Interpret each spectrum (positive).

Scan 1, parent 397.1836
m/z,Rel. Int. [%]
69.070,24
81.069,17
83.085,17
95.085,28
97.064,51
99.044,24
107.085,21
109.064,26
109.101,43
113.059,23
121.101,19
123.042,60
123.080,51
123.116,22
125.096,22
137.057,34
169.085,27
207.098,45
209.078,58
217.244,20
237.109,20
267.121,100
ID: By mass alone: 109.101 C8H13+, 107.085 C8H11+, 95.085 C7H11+, 83.085 C6H11+, 81.069 C6H9+, 69.070 C5H9+. Formula candidates: C18H30NaO8+, score 0.16. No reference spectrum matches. The spectrum may be mixed. RT 72 s. Collision energy 32.

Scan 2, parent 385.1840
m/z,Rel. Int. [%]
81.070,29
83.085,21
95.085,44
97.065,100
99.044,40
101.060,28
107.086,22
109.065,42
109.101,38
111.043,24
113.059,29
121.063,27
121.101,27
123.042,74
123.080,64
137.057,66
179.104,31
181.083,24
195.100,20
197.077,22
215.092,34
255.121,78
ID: By mass alone: 109.101 C8H13+, 107.086 C8H11+, 95.085 C7H11+, 83.085 C6H11+, 81.070 C6H9+. Formula candidates: C17H30NaO8+, score 0.22. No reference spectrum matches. The spectrum may be mixed. RT 68 s. Collision energy 32.

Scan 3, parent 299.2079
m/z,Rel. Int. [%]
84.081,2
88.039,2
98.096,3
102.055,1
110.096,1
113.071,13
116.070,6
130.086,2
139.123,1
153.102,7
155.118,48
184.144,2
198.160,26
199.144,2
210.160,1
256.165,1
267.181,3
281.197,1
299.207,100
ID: Formula candidates: C14H27N4O3+, score 0.86. Top candidate: [M+H]+ of C14H26N4O3. If C14H27N4O3+: assigned ions: 267.181 C13H23N4O2+, 198.160 C10H20N3O+, 184.144 C9H18N3O+, 155.118 C8H15N2O+, 153.102 C8H13N2O+, 130.086 C6H12NO2+, 116.070 C5H10NO2+, 113.071 C5H9N2O+, 98.096 C6H12N+, 84.081 C5H10N+. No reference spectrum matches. RT 77 s. Collision energy 32.

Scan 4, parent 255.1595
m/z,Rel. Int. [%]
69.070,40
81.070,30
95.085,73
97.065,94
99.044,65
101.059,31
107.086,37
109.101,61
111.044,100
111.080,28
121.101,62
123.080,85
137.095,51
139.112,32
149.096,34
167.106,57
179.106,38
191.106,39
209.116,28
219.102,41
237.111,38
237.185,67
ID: Ion C14H23O4+, likely [M+H]+ of C14H22O4; structure open. The spectrum may be mixed. RT 73 s. Collision energy 32.
Peaks:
  69.070 C5H9+ (C9H14O4 lost)
  81.070 C6H9+ (C8H14O4 lost)
  95.085 C7H11+ (C7H12O4 lost)
  97.065 C6H9O+ (C8H14O3 lost)
  99.044 C5H7O2+ (C9H16O2 lost)
  101.059 C5H9O2+ (C9H14O2 lost)
  107.086 C8H11+ (C6H12O4 lost)
  109.101 C8H13+ (C6H10O4 lost)
  111.044 C6H7O2+ (C8H16O2 lost)
  111.080 C7H11O+ (C7H12O3 lost)
  137.095 C9H13O+ (C5H10O3 lost)
  139.112 C9H15O+ (C5H8O3 lost)
  149.096 C10H13O+ (C4H10O3 lost)
  167.106 C10H15O2+ (C4H8O2 lost)
  179.106 C11H15O2+ (C3H8O2 lost)
  191.106 C12H15O2+ (C2H8O2 lost)
  209.116 C12H17O3+ (C2H6O lost)

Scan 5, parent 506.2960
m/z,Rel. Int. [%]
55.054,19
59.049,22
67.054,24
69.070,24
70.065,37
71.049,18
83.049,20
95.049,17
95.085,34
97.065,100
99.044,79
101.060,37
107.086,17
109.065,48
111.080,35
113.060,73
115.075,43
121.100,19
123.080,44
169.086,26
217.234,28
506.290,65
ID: Formula candidates: C24H44NO10+, score 0.51. If C24H44NO10+: assigned ions: 169.086 C9H13O3+, 115.075 C6H11O2+, 113.060 C6H9O2+, 111.080 C7H11O+, 109.065 C7H9O+, 107.086 C8H11+, 101.060 C5H9O2+, 99.044 C5H7O2+, 97.065 C6H9O+, 95.085 C7H11+, 95.049 C6H7O+, 83.049 C5H7O+, 71.049 C4H7O+, 69.070 C5H9+, 67.054 C5H7+, 59.049 C3H7O+, 55.054 C4H7+. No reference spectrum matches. RT 70 s. Collision energy 32.

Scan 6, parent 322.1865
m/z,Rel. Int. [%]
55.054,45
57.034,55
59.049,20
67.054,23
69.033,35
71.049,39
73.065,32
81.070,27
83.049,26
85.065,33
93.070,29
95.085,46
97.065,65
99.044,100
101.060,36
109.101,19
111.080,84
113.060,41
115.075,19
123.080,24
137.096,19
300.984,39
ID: Ion C14H28NO7+, likely [M+NH4]+ of C14H24O7; structure open. RT 72 s. Collision energy 32.
Peaks:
  55.054 C4H7+
  57.034 C3H5O+
  59.049 C3H7O+
  67.054 C5H7+
  69.033 C4H5O+
  71.049 C4H7O+
  73.065 C4H9O+
  81.070 C6H9+
  83.049 C5H7O+
  85.065 C5H9O+
  93.070 C7H9+
  95.085 C7H11+
  97.065 C6H9O+
  99.044 C5H7O2+
  101.060 C5H9O2+
  109.101 C8H13+
  111.080 C7H11O+
  113.060 C6H9O2+
  115.075 C6H11O2+
  137.096 C9H13O+ (C5H15NO6 lost)

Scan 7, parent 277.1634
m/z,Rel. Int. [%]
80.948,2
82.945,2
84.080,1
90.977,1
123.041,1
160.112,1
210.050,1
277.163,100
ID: Best ion formula, uncertain: C12H22N4NaO2+. Another ion of the same compound would help confirm this. RT 78 s. Collision energy 32.

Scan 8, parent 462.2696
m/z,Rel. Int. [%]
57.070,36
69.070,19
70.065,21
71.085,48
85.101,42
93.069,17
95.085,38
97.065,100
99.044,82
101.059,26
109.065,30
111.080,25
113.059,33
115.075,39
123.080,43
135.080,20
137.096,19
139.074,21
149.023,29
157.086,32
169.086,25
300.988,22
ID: Formula candidates: C22H40NO9+, score 0.59. If C22H40NO9+: main product ions: 169.086 C9H13O3+, 157.086 C8H13O3+, 149.023 C8H5O3+, 139.074 C8H11O2+, 137.096 C9H13O+, 135.080 C9H11O+, 115.075 C6H11O2+, 113.059 C6H9O2+, 111.080 C7H11O+, 109.065 C7H9O+, 101.059 C5H9O2+, 99.044 C5H7O2+, 97.065 C6H9O+, 95.085 C7H11+, 93.069 C7H9+, 85.101 C6H13+, 71.085 C5H11+, 69.070 C5H9+, 57.070 C4H9+. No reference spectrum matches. RT 73 s. Collision energy 32.

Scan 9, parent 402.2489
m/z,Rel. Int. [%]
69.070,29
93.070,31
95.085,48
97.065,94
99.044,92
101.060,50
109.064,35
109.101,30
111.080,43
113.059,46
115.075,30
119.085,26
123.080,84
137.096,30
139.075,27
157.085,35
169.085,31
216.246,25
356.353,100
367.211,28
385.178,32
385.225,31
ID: Best ion formula, uncertain: C20H36NO7+. RT 73 s. Collision energy 32.
Peaks:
  69.070 C5H9+
  93.070 C7H9+
  95.085 C7H11+
  97.065 C6H9O+
  99.044 C5H7O2+
  101.060 C5H9O2+
  109.064 C7H9O+
  109.101 C8H13+
  111.080 C7H11O+
  113.059 C6H9O2+
  115.075 C6H11O2+
  119.085 C9H11+
  137.096 C9H13O+
  139.075 C8H11O2+
  157.085 C8H13O3+
  169.085 C9H13O3+
  367.211 C20H31O6+ (H2O + NH3 lost)

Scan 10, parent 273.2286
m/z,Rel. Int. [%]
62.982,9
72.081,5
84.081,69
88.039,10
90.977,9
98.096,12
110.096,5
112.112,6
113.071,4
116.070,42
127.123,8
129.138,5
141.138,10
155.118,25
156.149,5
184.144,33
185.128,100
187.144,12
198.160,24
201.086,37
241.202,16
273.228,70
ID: Ion C13H29N4O2+, likely [M+H]+ of C13H28N4O2; structure open. RT 77 s. Collision energy 32.
Peaks:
  72.081 C4H10N+
  84.081 C5H10N+ (C8H19N3O2 lost)
  88.039 C3H6NO2+ (C10H23N3 lost)
  98.096 C6H12N+ (C7H17N3O2 lost)
  110.096 C7H12N+ (C6H17N3O2 lost)
  112.112 C7H14N+ (C6H15N3O2 lost)
  113.071 C5H9N2O+ (C8H20N2O lost)
  116.070 C5H10NO2+ (C8H19N3 lost)
  127.123 C7H15N2+ (C6H14N2O2 lost)
  129.138 C7H17N2+ (C6H12N2O2 lost)
  141.138 C8H17N2+ (C5H12N2O2 lost)
  155.118 C8H15N2O+ (C5H14N2O lost)
  156.149 C8H18N3+ (C5H11NO2 lost)
  184.144 C9H18N3O+ (C4H11NO lost)
  185.128 C9H17N2O2+ (C4H12N2 lost)
  187.144 C9H19N2O2+ (C4H10N2 lost)
  198.160 C10H20N3O+ (C3H9NO lost)
  241.202 C12H25N4O+ (CH4O lost)
  273.228 C13H29N4O2+ (precursor)

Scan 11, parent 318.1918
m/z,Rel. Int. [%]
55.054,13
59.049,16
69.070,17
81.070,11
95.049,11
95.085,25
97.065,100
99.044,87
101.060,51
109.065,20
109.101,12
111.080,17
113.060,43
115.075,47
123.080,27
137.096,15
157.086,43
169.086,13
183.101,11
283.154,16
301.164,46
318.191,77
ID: Ion C15H28NO6+, likely [M+NH4]+ of C15H24O6; structure open. RT 69 s. Collision energy 32.
Peaks:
  55.054 C4H7+
  59.049 C3H7O+
  69.070 C5H9+
  81.070 C6H9+
  95.049 C6H7O+
  95.085 C7H11+
  97.065 C6H9O+
  99.044 C5H7O2+
  101.060 C5H9O2+
  109.065 C7H9O+
  109.101 C8H13+
  111.080 C7H11O+
  113.060 C6H9O2+
  115.075 C6H11O2+
  137.096 C9H13O+ (C6H15NO5 lost)
  157.086 C8H13O3+ (C7H15NO3 lost)
  169.086 C9H13O3+ (C6H15NO3 lost)
  183.101 C10H15O3+ (C5H13NO3 lost)
  283.154 C15H23O5+ (H2O + NH3 lost)
  301.164 C15H25O6+ (NH3 lost)
  318.191 C15H28NO6+ (precursor)

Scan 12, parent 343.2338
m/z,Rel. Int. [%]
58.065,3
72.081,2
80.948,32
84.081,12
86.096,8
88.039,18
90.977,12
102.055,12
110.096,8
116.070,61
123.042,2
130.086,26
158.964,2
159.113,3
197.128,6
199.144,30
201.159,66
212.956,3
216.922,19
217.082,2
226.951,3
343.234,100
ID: By mass alone: 116.070 C5H10NO2+, 110.096 C7H12N+, 102.055 C4H8NO2+, 88.039 C3H6NO2+, 86.096 C5H12N+, 84.081 C5H10N+. Possible markers: 84.081 (lysine or pipecolate immonium). Formula: undetermined. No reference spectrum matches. RT 79 s. Collision energy 32.

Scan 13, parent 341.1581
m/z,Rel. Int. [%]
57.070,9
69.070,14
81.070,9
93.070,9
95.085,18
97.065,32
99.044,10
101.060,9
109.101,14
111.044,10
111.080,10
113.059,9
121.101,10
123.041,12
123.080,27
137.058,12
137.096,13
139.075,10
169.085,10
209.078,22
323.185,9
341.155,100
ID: Ion C15H26NaO7+, likely [M+Na]+ of C15H26O7; structure open. The spectrum may be mixed. RT 69 s. Collision energy 32.
Peaks:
  57.070 C4H9+
  69.070 C5H9+
  81.070 C6H9+
  93.070 C7H9+
  95.085 C7H11+
  97.065 C6H9O+
  99.044 C5H7O2+
  101.060 C5H9O2+
  109.101 C8H13+
  111.044 C6H7O2+
  111.080 C7H11O+
  113.059 C6H9O2+
  123.041 C5H8NaO2+
  137.058 C6H10NaO2+
  137.096 C9H13O+
  139.075 C8H11O2+
  169.085 C9H13O3+ (C6H13NaO4 lost)
  209.078 C9H14NaO4+ (C6H12O3 lost)
  341.155 C15H26NaO7+ (precursor)

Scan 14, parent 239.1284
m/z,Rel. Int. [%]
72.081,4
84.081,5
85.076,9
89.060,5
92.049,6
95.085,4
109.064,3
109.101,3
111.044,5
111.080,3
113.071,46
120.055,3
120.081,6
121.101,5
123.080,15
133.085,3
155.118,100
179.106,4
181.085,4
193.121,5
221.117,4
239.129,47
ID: Composition C13H19O4+; not identified further. This scan alone may not settle the call. The spectrum may be mixed. RT 76 s. Collision energy 32.

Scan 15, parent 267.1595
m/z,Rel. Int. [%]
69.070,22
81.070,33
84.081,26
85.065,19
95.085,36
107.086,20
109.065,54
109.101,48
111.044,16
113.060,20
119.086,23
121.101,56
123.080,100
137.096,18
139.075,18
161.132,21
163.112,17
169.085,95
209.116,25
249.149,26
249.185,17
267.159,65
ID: By mass alone: 161.132 C12H17+, 119.086 C9H11+, 111.044 C6H7O2+, 109.101 C8H13+, 107.086 C8H11+, 95.085 C7H11+, 84.081 C5H10N+, 81.070 C6H9+, 69.070 C5H9+. Possible markers: 84.081 (lysine or pipecolate immonium). Formula: undetermined. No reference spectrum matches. The spectrum may be mixed. RT 74 s. Collision energy 32.

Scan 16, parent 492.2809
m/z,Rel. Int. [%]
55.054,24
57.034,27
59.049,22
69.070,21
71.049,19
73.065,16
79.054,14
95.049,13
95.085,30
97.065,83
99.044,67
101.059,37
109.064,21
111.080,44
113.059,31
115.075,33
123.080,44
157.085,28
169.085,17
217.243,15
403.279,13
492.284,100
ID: By mass alone: 95.085 C7H11+, 79.054 C6H7+, 69.070 C5H9+, 59.049 C3H7O+, 57.034 C3H5O+, 55.054 C4H7+. Formula candidates: C23H42NO10+, score 0.38. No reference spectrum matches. RT 67 s. Collision energy 32.

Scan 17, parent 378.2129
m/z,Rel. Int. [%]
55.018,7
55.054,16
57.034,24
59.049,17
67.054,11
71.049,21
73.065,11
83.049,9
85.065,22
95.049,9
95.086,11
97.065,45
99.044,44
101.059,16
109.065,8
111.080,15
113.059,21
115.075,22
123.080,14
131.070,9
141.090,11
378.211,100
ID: Ion C17H32NO8+, likely [M+NH4]+ of C17H28O8; structure open. RT 69 s. Collision energy 32.
Candidates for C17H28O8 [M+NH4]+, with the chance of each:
  0.11 C(OCC(COCC1CO1)(COCC1CO1)COCC1CO1)C1CO1
  0.89 none of these
Peaks:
  55.018 C3H3O+
  55.054 C4H7+
  57.034 C3H5O+
  59.049 C3H7O+
  67.054 C5H7+
  71.049 C4H7O+
  73.065 C4H9O+
  83.049 C5H7O+
  85.065 C5H9O+
  95.049 C6H7O+
  95.086 C7H11+
  97.065 C6H9O+
  99.044 C5H7O2+
  101.059 C5H9O2+
  109.065 C7H9O+
  111.080 C7H11O+
  113.059 C6H9O2+
  115.075 C6H11O2+
  131.070 C6H11O3+
  141.090 C8H13O2+
  378.211 C17H32NO8+ (precursor)

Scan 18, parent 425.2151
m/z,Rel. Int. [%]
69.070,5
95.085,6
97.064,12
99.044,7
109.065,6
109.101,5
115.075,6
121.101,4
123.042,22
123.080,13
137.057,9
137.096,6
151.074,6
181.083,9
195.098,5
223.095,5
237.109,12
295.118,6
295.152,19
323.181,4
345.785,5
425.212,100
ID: Ion C20H34NaO8+, likely [M+Na]+ of C20H34O8; structure open. RT 68 s. Collision energy 32.
Peaks:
  69.070 C5H9+
  95.085 C7H11+
  97.064 C6H9O+
  99.044 C5H7O2+
  109.065 C7H9O+
  109.101 C8H13+
  115.075 C6H11O2+
  123.042 C5H8NaO2+
  137.057 C6H10NaO2+
  137.096 C9H13O+
  151.074 C9H11O2+
  181.083 C8H14NaO3+
  195.098 C9H16NaO3+
  237.109 C11H18NaO4+ (C9H16O4 lost)
  323.181 C16H28NaO5+ (C4H6O3 lost)
  425.212 C20H34NaO8+ (precursor)

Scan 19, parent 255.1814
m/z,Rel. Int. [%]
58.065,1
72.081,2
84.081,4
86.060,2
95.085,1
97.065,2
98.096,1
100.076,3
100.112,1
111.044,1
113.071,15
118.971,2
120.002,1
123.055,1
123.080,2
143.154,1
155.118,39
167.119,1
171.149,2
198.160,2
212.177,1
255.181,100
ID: Ion C12H23N4O2+, likely [M+H]+ of C12H22N4O2; structure open. RT 78 s. Collision energy 32.
Candidates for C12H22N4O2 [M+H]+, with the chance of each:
  0.13 O=C1NCCCN1CCCCN1CCCNC1=O (in silico)
  0.87 none of these
Peaks:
  72.081 C4H10N+ (C8H13N3O2 lost)
  84.081 C5H10N+ (C7H13N3O2 lost)
  86.060 C4H8NO+ (C8H15N3O lost)
  97.065 C6H9O+ (C6H14N4O lost)
  100.076 C5H10NO+ (C7H13N3O lost)
  113.071 C5H9N2O+ (C7H14N2O lost)
  155.118 C8H15N2O+ (C4H8N2O lost)
  171.149 C9H19N2O+ (C3H4N2O lost)
  198.160 C10H20N3O+ (C2H3NO lost)
  255.181 C12H23N4O2+ (precursor)

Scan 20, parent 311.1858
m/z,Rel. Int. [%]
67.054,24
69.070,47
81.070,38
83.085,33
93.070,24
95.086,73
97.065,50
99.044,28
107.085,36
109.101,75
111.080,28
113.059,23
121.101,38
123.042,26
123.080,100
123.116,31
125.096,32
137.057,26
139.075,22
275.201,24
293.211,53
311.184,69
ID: Best ion formula, uncertain: C15H28NaO5+. The spectrum may be mixed. RT 68 s. Collision energy 32.
Peaks:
  67.054 C5H7+
  69.070 C5H9+
  81.070 C6H9+
  83.085 C6H11+
  93.070 C7H9+
  95.086 C7H11+
  97.065 C6H9O+
  99.044 C5H7O2+
  107.085 C8H11+
  109.101 C8H13+
  111.080 C7H11O+
  113.059 C6H9O2+ (C9H19NaO3 lost)
  123.042 C5H8NaO2+ (C10H20O3 lost)
  125.096 C8H13O+ (C7H15NaO4 lost)
  137.057 C6H10NaO2+ (C9H18O3 lost)
  139.075 C8H11O2+ (C7H17NaO3 lost)
  311.184 C15H28NaO5+ (precursor)

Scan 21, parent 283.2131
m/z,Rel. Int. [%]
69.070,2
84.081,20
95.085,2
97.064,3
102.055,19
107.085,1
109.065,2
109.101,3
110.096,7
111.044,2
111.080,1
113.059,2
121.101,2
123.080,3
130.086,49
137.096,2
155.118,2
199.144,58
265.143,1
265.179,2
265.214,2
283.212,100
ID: By mass alone: 110.096 C7H12N+, 102.055 C4H8NO2+, 84.081 C5H10N+. Possible markers: 84.081 (lysine or pipecolate immonium). Formula candidates: C14H27N4O2+, score 0.38. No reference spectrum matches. The spectrum may be mixed. RT 75 s. Collision energy 32.

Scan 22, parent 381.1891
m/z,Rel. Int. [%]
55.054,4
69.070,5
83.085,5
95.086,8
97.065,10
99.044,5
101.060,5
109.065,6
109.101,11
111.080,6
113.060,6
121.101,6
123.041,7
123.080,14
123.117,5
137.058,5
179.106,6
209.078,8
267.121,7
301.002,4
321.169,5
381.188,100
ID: Ion C18H30NaO7+, likely [M+Na]+ of C18H30O7; structure open. The spectrum may be mixed. RT 71 s. Collision energy 32.
Peaks:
  55.054 C4H7+
  69.070 C5H9+
  83.085 C6H11+
  95.086 C7H11+
  97.065 C6H9O+
  99.044 C5H7O2+
  101.060 C5H9O2+
  109.065 C7H9O+
  109.101 C8H13+
  111.080 C7H11O+
  113.060 C6H9O2+
  123.041 C5H8NaO2+
  137.058 C6H10NaO2+
  179.106 C11H15O2+
  209.078 C9H14NaO4+ (C9H16O3 lost)
  321.169 C18H25O5+ (H5NaO2 lost)
  381.188 C18H30NaO7+ (precursor)

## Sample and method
Species: Mus musculus
Acquired on: Thermo Q Exactive HF hybrid Orbitrap
Sample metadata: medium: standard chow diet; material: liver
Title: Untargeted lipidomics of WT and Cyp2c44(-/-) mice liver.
